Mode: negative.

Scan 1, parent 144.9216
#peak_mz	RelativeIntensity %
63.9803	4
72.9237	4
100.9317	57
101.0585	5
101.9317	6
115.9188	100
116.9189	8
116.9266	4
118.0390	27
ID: Reads as inorganic or metal-containing ion. (p = 0.80). Retention time: 791 s. Collision energy 30.

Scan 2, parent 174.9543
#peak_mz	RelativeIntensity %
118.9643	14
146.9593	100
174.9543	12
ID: Reads as calcium adduct ion (CaC3H3O6-). (p = 0.89). Retention time: 809 s. Collision energy 30.

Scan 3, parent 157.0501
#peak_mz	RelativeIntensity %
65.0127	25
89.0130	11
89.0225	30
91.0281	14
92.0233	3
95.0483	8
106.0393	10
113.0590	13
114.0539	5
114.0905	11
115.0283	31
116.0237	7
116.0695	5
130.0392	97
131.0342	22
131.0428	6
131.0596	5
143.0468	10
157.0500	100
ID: Best ion formula, uncertain: C7H9O4-. The call may need more than this one scan. Some main peaks are unassigned, so the spectrum may be mixed. Retention time: 799 s. Collision energy 30.

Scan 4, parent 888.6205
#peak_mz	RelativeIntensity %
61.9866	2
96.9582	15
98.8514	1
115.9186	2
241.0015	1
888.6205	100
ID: Ion formula C48H90NO11S-; adduct and structure open. Retention time: 805 s. Collision energy 30.

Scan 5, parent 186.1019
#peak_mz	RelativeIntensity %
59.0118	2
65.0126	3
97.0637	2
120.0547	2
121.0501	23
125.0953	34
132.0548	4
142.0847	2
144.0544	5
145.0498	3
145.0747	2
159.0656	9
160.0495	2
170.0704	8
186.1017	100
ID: Neutral losses: C3H6 to 144.0544. Retention time: 798 s. Collision energy 30.

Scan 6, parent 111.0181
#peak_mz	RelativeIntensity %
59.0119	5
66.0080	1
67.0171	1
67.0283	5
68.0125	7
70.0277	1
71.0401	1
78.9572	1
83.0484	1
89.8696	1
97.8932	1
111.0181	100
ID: Neutral losses: HNCO to 68.0125, CO2 to 67.0283. Retention time: 793 s. Collision energy 30.

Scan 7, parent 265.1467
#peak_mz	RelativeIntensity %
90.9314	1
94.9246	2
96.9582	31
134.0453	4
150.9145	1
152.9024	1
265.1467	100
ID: Best ion formula, uncertain: C12H25O4S-. Retention time: 809 s. Collision energy 30.

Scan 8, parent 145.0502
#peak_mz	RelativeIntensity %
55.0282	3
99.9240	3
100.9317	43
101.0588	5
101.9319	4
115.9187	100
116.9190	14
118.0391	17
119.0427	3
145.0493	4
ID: Reads as inorganic or metal-containing ion. (p = 0.80) The spectrum may be mixed. Retention time: 791 s. Collision energy 30.

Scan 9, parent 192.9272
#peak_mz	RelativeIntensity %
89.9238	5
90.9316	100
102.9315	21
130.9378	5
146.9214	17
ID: Reads as inorganic or metal-containing ion. (p = 0.80). Retention time: 809 s. Collision energy 30.

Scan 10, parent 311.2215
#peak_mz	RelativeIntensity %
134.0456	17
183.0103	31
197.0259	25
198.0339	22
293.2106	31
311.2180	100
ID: Best ion formula, uncertain: C18H31O4-. The spectrum may be mixed. Retention time: 801 s. Collision energy 30.

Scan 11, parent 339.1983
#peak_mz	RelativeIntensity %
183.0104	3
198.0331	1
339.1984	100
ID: Best ion formula, uncertain: C19H31O3S-. (p = 0.54). Retention time: 807 s. Collision energy 30.
Possible structures for C19H32O3S [M-H]- (probability): 4-tridecan-3-ylbenzenesulfonic acid, CCCCCCCCCCC(CC)c1ccc(S(=O)(=O)O)cc1 (0.08) | 4-(6-methyldodecan-3-yl)benzenesulfonic acid, CCCCCCC(C)CCC(CC)c1ccc(S(=O)(=O)O)cc1 (0.05) | other (0.87)
Fragment ions: 339.1984: precursor | 183.0104: C8H7O3S-

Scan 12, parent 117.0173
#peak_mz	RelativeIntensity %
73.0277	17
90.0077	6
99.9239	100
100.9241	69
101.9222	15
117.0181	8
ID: Reads as inorganic or metal-containing ion. (p = 0.80) The spectrum may be mixed. Retention time: 797 s. Collision energy 30.

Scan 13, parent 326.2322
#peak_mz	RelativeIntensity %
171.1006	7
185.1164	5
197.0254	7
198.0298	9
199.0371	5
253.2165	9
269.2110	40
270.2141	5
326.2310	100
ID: Best ion formula, uncertain: C18H32NO4-. (p = 0.69) The spectrum may be mixed. Retention time: 795 s. Collision energy 30.
Fragment ions: 326.2310: precursor | 269.2110: C16H29O3- (loss of C2H3NO) | 253.2165: C16H29O2- (loss of C2H3NO2) | 185.1164: C10H17O3- | 171.1006: C9H15O3-

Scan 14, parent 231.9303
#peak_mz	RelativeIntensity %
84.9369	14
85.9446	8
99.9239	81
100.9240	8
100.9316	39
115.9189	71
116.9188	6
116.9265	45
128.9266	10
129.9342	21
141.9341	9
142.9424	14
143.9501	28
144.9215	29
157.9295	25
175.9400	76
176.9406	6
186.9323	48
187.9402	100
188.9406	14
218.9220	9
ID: Reads as inorganic or metal-containing ion. (p = 0.80). Retention time: 809 s. Collision energy 30.

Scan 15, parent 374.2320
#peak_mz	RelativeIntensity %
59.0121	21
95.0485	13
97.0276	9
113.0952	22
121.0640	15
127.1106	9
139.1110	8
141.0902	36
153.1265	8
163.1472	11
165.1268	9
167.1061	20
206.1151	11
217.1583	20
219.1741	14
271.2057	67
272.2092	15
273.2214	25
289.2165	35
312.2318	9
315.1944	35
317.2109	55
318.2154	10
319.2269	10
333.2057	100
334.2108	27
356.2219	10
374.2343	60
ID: Ranked ion formulas (unconfirmed): C22H32NO4- (score 0.94, explains 45%). If right, neutral C22H33NO4, [M-H]-. Under C22H32NO4-: fragment formulas: 356.2219 C22H30NO3-, 333.2057 C20H29O4-, 317.2109 C20H29O3-, 315.1944 C20H27O3-, 312.2318 C21H30NO-, 273.2214 C19H29O-, 271.2057 C19H27O-, 219.1741 C15H23O-, 217.1583 C15H21O-, 167.1061 C10H15O2-, 165.1268 C11H17O-, 163.1472 C12H19-, 141.0902 C8H13O2-, 139.1110 C9H15O-. Retention time: 790 s. Collision energy 30.

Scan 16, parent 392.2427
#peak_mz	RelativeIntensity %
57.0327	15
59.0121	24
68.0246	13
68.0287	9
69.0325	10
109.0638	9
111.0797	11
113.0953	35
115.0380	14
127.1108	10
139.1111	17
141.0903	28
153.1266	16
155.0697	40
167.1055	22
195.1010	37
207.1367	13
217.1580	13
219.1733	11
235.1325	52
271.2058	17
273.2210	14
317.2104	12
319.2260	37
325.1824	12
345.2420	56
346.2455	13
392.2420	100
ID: Best ion formula, uncertain: C22H34NO5-. (p = 0.69). Retention time: 790 s. Collision energy 30.
Fragment ions: 392.2420: precursor | 319.2260: C20H31O3- (loss of C2H3NO2) | 317.2104: C20H29O3- (loss of C2H5NO2) | 273.2210: C19H29O- | 271.2058: C19H27O- | 235.1325: C14H19O3- | 219.1733: C15H23O- | 217.1580: C15H21O- | 207.1367: C13H19O2- | 195.1010: C11H15O3- | 155.0697: C8H11O3- | 153.1266: C10H17O- | 141.0903: C8H13O2- | 139.1111: C9H15O-

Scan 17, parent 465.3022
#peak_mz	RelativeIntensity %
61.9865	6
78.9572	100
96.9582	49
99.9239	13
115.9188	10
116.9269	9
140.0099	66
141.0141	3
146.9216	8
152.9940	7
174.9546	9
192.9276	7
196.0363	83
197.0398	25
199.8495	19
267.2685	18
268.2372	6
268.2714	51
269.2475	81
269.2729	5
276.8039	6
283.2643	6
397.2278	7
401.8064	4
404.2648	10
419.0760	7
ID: Best ion formula, uncertain: C27H45O4S-. Retention time: 808 s. Collision energy 30.

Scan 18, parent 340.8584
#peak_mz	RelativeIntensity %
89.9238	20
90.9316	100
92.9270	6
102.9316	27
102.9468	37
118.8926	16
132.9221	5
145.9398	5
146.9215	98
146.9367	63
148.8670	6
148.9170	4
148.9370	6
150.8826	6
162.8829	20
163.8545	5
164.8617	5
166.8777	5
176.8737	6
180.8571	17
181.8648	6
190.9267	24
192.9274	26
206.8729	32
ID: Reads as inorganic or metal-containing ion. (p = 0.80). Retention time: 809 s. Collision energy 30.

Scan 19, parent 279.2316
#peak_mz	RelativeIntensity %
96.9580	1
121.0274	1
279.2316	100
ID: Best ion formula, uncertain: C18H31O2-. This ion alone may not settle the call. Retention time: 801 s. Collision energy 30.

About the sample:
Source: Homo sapiens
This injection: material: colorectal cancer cells; time: 72 h pyruvate deprivation; genotype: SIRT3 knockdown (shSIRT3); treatment: nicotinamide 10 mM for 6 h, then pyruvate deprivation; strain: RKO; method: negative mode, HSS T3 reversed phase
Data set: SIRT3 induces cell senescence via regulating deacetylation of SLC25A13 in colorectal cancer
